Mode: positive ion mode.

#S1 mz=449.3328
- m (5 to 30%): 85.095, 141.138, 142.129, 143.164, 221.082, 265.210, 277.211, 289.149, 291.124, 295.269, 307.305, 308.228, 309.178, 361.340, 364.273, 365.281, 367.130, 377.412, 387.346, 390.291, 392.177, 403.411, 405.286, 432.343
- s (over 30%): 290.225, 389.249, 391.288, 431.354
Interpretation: Best ion formula, uncertain: C26H45N2O4+. This scan alone may not settle the call. Eluted at 89.2 min.

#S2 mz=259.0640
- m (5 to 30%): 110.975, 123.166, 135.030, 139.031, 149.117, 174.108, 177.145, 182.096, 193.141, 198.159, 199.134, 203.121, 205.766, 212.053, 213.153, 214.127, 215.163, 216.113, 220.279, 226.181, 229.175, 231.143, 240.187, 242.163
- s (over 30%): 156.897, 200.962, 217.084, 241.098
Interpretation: By mass alone: 135.030 C5H3N4O+. Formula: undetermined. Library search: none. Eluted at 87.1 min.

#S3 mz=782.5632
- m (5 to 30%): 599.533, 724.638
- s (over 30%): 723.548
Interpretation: Composition C42H82NNaO8P+; not identified further. This scan alone may not settle the call. Eluted at 89.8 min.

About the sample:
Species: Homo sapiens
Acquired on: LTQ Orbitrap Velos
Sample metadata: treatment: MERS-CoV delta35 mutant infection; material: Calu-3 2B4 cells; method: lipidomics, positive mode; time: 7 hours
Study: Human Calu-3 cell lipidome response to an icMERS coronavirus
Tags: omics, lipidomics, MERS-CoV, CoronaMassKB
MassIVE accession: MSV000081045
